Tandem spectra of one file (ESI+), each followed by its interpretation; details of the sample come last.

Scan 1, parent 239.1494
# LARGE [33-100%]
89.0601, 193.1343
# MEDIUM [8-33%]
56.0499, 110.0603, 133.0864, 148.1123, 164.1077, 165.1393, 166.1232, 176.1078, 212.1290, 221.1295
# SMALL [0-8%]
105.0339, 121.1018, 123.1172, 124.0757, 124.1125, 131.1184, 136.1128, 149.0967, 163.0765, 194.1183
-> Fragments with one fitting formula: 166.1232 C10H16NO+, 165.1393 C10H17N2+, 164.1077 C10H14NO+, 136.1128 C9H14N+, 133.0864 C6H13O3+, 131.1184 C6H15N2O+, 124.1125 C8H14N+, 110.0603 C6H8NO+, 89.0601 C4H9O2+, 56.0499 C3H6N+. No formula scored well. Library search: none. The spectrum may be mixed. Retention time: 5.7 min. CE 40.

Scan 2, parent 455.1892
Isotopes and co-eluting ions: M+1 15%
# LARGE [33-100%]
112.0509 [C4H6N3O+]
# SMALL [0-8%]
228.0993 [C9H14N3O4+]
-> [2M+H]+ of C9H13N3O4, probably Deoxycytidine, N=c1ccn(C2CC(O)C(CO)O2)c(O)n1. Another ion of the same compound would help confirm this. Confidence 0.75. Retention time: 5.7 min. CE 40.

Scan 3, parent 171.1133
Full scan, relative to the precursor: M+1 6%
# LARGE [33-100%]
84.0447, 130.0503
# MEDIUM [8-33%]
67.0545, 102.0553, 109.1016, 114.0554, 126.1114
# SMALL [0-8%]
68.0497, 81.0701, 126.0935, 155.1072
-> Best ion formula, uncertain: C8H15N2O2+. Retention time: 5.7 min. CE 40.

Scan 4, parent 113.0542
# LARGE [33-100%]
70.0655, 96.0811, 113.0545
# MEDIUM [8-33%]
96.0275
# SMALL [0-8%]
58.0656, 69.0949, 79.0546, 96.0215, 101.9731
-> Best ion formula, uncertain: C4H6N3O+. The selected precursor is its M+1 isotope peak. The spectrum may be mixed. Retention time: 5.7 min. CE 40.

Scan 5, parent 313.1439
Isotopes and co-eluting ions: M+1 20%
# LARGE [33-100%]
91.0545 [C7H7+], 149.0238 [C8H5O3+]
# MEDIUM [8-33%]
193.1343
# SMALL [0-8%]
105.0451
-> Likely Benzyl butyl phthalate, CCCCOC(=O)c1ccccc1C(=O)OCc1ccccc1 or a close isomer (C19H20O4, [M+H]+). Class: Benzene and substituted derivatives. Confidence 0.85. Retention time: 5.7 min. CE 40.
Ranked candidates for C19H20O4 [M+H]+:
Benzyl butyl phthalate, CCCCOC(=O)c1ccccc1C(=O)OCc1ccccc1 0.85
other 0.15

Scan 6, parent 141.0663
# LARGE [33-100%]
85.0763 [C4H9N2+ loss of C2O2], 95.0607 [C5H7N2+ loss of CH2O2], 112.0873, 123.0556 [C6H7N2O+ loss of H2O]
# MEDIUM [8-33%]
70.0653 [C4H8N+ loss of C2HNO2], 71.0606 [C3H7N2+ loss of C3H2O2], 81.0451 [C4H5N2+ loss of C2H4O2], 98.0716, 141.0665 [precursor]
# SMALL [0-8%]
58.0654 [C3H8N+ loss of C3HNO2], 72.0810, 81.9894, 98.0966
-> Likely formula C6H8N2O2 ([M+H]+, ion C6H9N2O2+). Confidence 0.99. The spectrum may be mixed. Retention time: 5.7 min. CE 40.

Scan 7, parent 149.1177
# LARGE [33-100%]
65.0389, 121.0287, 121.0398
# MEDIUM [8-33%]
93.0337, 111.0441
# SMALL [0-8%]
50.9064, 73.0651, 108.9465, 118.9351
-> Best ion formula, uncertain: C7H17O3+. The spectrum may be mixed. Retention time: 5.7 min. CE 40.

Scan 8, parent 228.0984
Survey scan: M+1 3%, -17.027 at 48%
# LARGE [33-100%]
112.0509 [C4H6N3O+]
-> [M+H]+ of C9H13N3O4, probably Deoxycytidine, N=c1ccn(C2CC(O)C(CO)O2)c(O)n1. Class: Pyrimidine nucleosides. Confidence 0.80. Retention time: 5.7 min. CE 40.
Ranked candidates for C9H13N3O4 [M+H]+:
Deoxycytidine, N=c1ccn(C2CC(O)C(CO)O2)c(O)n1 0.80
other 0.20

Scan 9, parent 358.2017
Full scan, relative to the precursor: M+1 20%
# LARGE [33-100%]
91.0546 [C7H7+], 149.0236 [C8H5O3+], 208.9620, 313.1767
# MEDIUM [8-33%]
50.0199, 115.0633, 317.1977
-> Best ion formula, uncertain: C21H28NO4+. Class: Benzene and substituted derivatives. Confidence 0.67. Retention time: 5.7 min. CE 40.

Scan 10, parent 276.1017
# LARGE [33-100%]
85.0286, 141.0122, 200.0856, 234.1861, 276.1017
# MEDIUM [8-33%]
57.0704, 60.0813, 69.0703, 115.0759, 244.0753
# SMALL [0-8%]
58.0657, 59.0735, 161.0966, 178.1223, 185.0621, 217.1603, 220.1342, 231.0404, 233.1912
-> Precursor loses CH4O to 244.0753. Fragments with one fitting formula: 115.0759 C6H11O2+, 85.0286 C4H5O2+, 69.0703 C5H9+, 60.0813 C3H10N+, 58.0657 C3H8N+, 57.0704 C4H9+. No formula scored well. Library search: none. Retention time: 5.7 min. CE 40.

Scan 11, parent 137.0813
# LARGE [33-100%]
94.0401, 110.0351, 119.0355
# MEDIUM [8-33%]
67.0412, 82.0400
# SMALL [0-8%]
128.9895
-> Best ion formula, uncertain: C5H13O4+. The spectrum may be mixed. Retention time: 5.7 min. CE 40.

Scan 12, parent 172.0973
# LARGE [33-100%]
84.0447 [C4H6NO+ loss of C4H8O2], 130.0503 [C5H8NO3+ loss of C3H6]
# MEDIUM [8-33%]
67.0545 [C5H7+], 102.0553 [C4H8NO2+ loss of C4H6O], 109.1016, 114.0553 [C5H8NO2+ loss of C3H6O], 126.1113, 172.0975 [precursor]
# SMALL [0-8%]
55.0546, 68.0498 [C4H6N+], 81.0701, 95.0855, 155.1071
-> Likely formula C8H13NO3 ([M+H]+, ion C8H14NO3+). Confidence 0.84. The spectrum may be mixed. Retention time: 5.7 min. CE 40.

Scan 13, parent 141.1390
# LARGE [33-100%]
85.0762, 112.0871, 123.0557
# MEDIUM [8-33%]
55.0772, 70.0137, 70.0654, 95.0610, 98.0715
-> Best ion formula, uncertain: C8H17N2+. Much of the strong signal is not assigned to this ion. The spectrum may be mixed. Retention time: 5.8 min. CE 40.

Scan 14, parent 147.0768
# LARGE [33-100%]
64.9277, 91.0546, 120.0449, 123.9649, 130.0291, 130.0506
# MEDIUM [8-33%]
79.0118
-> Best ion formula, uncertain: C5H11N2O3+. This scan alone may not settle the call. The spectrum may be mixed. Retention time: 5.8 min. CE 40.

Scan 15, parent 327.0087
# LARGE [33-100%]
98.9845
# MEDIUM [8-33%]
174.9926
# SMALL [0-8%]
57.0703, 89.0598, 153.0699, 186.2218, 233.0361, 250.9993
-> Best ion formula, uncertain: C9H19Cl3O4P+. Class: Organic phosphoric acids and derivatives. Confidence 0.88. Retention time: 5.8 min. CE 40.
Ranked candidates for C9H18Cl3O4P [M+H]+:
Tris(1-chloro-2-propyl)phosphate, CC(CCl)OP(=O)(OC(C)CCl)OC(C)CCl 0.30
Tris(2-chloropropyl) phosphate, CC(Cl)COP(=O)(OCC(C)Cl)OCC(C)Cl 0.04
other 0.66

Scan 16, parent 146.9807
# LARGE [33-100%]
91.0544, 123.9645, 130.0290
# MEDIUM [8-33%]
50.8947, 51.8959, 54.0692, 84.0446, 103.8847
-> No formula scored well. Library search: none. Retention time: 5.8 min. CE 40.

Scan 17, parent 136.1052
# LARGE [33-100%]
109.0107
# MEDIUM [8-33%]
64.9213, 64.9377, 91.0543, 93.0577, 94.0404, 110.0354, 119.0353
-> No formula scored well. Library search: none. The spectrum may be mixed. Retention time: 5.8 min. CE 40.

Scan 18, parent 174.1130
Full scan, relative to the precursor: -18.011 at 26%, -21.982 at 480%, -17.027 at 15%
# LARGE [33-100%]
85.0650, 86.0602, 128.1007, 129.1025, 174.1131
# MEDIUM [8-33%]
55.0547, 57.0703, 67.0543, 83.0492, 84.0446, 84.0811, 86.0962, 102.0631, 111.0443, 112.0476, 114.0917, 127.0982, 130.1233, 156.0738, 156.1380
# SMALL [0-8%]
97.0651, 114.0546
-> Best ion formula, uncertain: C8H16NO3+. Retention time: 5.8 min. CE 40.

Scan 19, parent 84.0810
# LARGE [33-100%]
56.0498 [C3H6N+ loss of C2H4], 67.1234, 84.0810 [precursor]
# MEDIUM [8-33%]
65.1093, 66.1156, 68.1298
-> The ion is C5H10N+. Possibly formed in the source. Confidence 0.98. The spectrum may be mixed. Retention time: 5.8 min. CE 40.

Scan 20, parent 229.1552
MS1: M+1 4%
# LARGE [33-100%]
229.1551 [precursor]
# MEDIUM [8-33%]
70.0653 [C4H8N+], 142.0866 [C7H12NO2+ loss of C4H9NO]
# SMALL [0-8%]
58.0655 [C3H8N+], 59.0733, 60.0811 [C3H10N+], 99.0079 [C4H3O3+], 112.0507, 113.0542, 114.0552 [C5H8NO2+], 114.0917 [C6H12NO+], 124.0759 [C7H10NO+], 170.0819 [C8H12NO3+ loss of C3H9N]
-> Tentatively Tmap, CC(C(=O)N1CCCC1C(=O)[O-])[N+](C)(C)C (C11H21N2O3, [M]+). Confidence 0.70. Retention time: 5.8 min. CE 40.
Ranked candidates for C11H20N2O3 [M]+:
Tmap, CC(C(=O)N1CCCC1C(=O)[O-])[N+](C)(C)C 0.70
other 0.30

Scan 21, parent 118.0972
# LARGE [33-100%]
58.0654 [C3H8N+ loss of CH4N2O], 59.0732
-> Best ion formula, uncertain: C4H12N3O+. Confidence 0.54. The spectrum may be mixed. Retention time: 5.8 min. CE 40.
Ranked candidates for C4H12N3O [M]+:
(carbamoylamino)-trimethylazanium, C[N+](C)(C)NC(N)=O 0.30
other 0.70

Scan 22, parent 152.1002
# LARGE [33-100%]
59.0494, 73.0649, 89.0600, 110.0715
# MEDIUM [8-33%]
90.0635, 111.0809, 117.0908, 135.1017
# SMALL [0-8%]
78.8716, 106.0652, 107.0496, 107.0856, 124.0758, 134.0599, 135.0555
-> Likely formula C6H14O4 ([M+H]+, ion C6H15O4+). The selected precursor is its M+1 isotope peak. Confidence 0.78. The spectrum may be mixed. Retention time: 5.8 min. CE 40.

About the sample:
Instrument: Thermo Q Exactive HF-X Orbitrap
Method: positive ion data-dependent MS/MS
Run type: pooled QC
Run details: chromatography: HILIC; SeQuant ZIC- pHILIC (150 x 2.1mm,5um); material: Blood (serum)
Data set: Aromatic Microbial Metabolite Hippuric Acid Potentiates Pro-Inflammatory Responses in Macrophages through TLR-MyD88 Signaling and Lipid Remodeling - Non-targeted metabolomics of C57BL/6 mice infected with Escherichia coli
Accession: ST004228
